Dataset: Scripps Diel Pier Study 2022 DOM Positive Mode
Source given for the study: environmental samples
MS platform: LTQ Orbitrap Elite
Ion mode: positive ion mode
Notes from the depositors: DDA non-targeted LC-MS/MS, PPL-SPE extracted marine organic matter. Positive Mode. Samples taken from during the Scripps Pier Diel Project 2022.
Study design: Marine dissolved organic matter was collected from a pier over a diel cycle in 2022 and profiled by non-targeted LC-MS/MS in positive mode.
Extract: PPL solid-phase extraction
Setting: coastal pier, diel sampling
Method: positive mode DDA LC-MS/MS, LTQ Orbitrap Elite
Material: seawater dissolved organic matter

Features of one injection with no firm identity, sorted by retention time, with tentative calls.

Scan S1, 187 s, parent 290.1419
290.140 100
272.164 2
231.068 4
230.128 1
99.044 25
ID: Composition C13H24NO4S+; not identified further. A better scan would help confirm this. Confidence 0.93.
Peak formulas, by exact mass: 99.044 C5H7O2+ | 231.068 C10H15O4S+ | 290.140 precursor

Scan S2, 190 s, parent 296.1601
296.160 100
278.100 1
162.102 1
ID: Ion C14H22N3O4+, likely [M+H]+ of C14H21N3O4; structure open. A better scan would help confirm this. Confidence 0.79.
Peak formulas, by exact mass: 162.102 C9H12N3+ | 296.160 precursor

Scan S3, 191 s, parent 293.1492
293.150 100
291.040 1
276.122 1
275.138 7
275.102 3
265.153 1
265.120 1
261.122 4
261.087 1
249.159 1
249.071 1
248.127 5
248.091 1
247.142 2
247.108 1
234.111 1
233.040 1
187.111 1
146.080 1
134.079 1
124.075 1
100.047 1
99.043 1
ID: Ion C15H21N2O4+, likely [M+H]+ of C15H20N2O4; structure open. Confidence 0.71.
Structure candidates for C15H20N2O4 [M+H]+, most likely first: Bripiodionen, CC(C)C1OC(=C2C(=O)C(CC(N)=O)N=C2O)C=CC1C: 11% | Epiderstatin, CC1CC(C)C(O)=NC1=CC(=O)CC1CC(=O)N=C(O)C1: 9% | not listed: 80%
Peak formulas, by exact mass: 99.043 C5H7O2+ | 124.075 C7H10NO+ | 146.080 C6H12NO3+ | 187.111 C13H15O+ | 234.111 C13H16NO3+ | 247.142 C14H19N2O2+ | 248.091 C13H14NO4+ | 248.127 C14H18NO3+ | 249.159 C14H21N2O2+ | 261.122 C14H17N2O3+ | 265.153 C14H21N2O3+ | 275.138 C15H19N2O3+ | 276.122 C15H18NO4+ | 293.150 precursor

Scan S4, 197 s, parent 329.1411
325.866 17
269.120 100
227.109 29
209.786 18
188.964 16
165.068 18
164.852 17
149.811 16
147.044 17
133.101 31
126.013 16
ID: Ranked ion formulas (unconfirmed): C16H25O5S+, score 0.37. Mass differences fit C2H4O2 to 269.120. By mass alone: 133.101 C10H13+.

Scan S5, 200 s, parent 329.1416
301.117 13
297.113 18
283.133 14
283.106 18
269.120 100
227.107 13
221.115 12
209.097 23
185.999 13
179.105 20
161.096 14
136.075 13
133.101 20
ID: Ranked ion formulas (unconfirmed): C16H25O5S+, score 0.11. Mass differences fit C2H4O2 to 269.120. By mass alone: 136.075 C8H10NO+, 133.101 C10H13+.

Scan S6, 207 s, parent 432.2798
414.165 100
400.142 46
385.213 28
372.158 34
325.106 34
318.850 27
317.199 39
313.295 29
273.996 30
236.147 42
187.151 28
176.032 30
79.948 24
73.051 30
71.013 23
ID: Composition C18H42NO10+; not identified further. A better scan would help confirm this.

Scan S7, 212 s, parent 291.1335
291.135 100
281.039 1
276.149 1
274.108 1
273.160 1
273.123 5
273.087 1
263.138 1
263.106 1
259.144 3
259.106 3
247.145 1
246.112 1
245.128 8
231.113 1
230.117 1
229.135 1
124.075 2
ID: Mass differences fit H2O to 273.123, CO to 263.138, CH4O to 259.106, CH2O2 to 245.128. By mass alone: 124.075 C7H10NO+.

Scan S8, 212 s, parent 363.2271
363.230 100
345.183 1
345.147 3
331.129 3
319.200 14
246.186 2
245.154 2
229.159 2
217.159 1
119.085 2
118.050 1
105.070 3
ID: Ranked ion formulas (unconfirmed): C20H31N2O4+, score 0.49. By mass alone: 119.085 C9H11+, 118.050 C4H8NO3+, 105.070 C8H9+.

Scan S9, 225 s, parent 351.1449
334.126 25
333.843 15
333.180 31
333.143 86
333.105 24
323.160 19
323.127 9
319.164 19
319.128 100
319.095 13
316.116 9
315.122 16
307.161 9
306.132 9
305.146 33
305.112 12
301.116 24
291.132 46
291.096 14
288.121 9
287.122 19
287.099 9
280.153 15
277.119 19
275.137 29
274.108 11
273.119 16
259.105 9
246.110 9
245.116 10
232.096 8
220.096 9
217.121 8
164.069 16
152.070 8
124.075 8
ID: Mass differences fit 2 H2O to 315.122. By mass alone: 152.070 C8H10NO2+, 124.075 C7H10NO+.

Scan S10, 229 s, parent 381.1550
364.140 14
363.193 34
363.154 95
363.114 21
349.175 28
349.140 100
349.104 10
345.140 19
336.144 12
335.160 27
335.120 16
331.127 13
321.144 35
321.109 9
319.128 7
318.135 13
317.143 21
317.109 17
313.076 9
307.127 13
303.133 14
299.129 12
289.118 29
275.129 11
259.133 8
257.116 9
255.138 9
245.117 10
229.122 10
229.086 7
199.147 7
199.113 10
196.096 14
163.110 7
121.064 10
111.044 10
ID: By mass alone: 121.064 C8H9O+, 111.044 C6H7O2+.

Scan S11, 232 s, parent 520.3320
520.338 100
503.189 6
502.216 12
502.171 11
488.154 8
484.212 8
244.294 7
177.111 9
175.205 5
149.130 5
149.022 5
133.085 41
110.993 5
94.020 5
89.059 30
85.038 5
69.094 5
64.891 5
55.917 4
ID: By mass alone: 149.022 C8H5O3+, 133.085 C6H13O3+, 89.059 C4H9O2+. Possible markers: 133.085 (polyethylene glycol unit), 89.059 (polyethylene glycol unit).

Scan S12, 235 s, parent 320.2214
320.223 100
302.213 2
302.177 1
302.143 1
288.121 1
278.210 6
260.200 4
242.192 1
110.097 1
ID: Mass differences fit C2H2O to 278.210, C2H4O2 to 260.200.

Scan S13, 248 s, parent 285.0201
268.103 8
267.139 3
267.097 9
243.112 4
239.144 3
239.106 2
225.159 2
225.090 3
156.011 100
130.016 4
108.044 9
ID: Tentatively Sulfachloropyridazine, Nc1ccc(S(=O)(=O)Nc2ccc(Cl)nn2)cc1 (C10H9ClN4O2S, [M+H]+). Class: Benzene and substituted derivatives. Confidence 0.51.
Structure candidates for C10H9ClN4O2S [M+H]+, most likely first: Sulfachloropyridazine, Nc1ccc(S(=O)(=O)Nc2ccc(Cl)nn2)cc1: 51% | Sulfaclozine, Nc1ccc(S(=O)(=O)Nc2cncc(Cl)n2)cc1: 16% | not listed: 33%
Peak formulas, by exact mass: 108.044 C6H6NO+ | 130.016 C4H5ClN3+ | 156.011 C6H6NO2S+

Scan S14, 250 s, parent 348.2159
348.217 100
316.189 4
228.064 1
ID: Ion C20H30NO4+, likely [M+H]+ of C20H29NO4; structure open. A better scan would help confirm this. Confidence 0.78.
Peak formulas, by exact mass: 316.189 C19H26NO3+ | 348.217 precursor

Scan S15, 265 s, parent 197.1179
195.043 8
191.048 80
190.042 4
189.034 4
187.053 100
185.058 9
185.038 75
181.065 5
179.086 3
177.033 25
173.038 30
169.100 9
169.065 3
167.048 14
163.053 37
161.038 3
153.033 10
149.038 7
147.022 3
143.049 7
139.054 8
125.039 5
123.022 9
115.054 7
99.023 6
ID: By mass alone: 169.100 C13H13+.

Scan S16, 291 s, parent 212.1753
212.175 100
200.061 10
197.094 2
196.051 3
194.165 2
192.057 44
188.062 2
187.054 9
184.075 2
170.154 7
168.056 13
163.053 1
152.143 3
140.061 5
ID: Best ion formula, uncertain: C11H22N3O+. This spectrum alone may not be enough to confirm it.
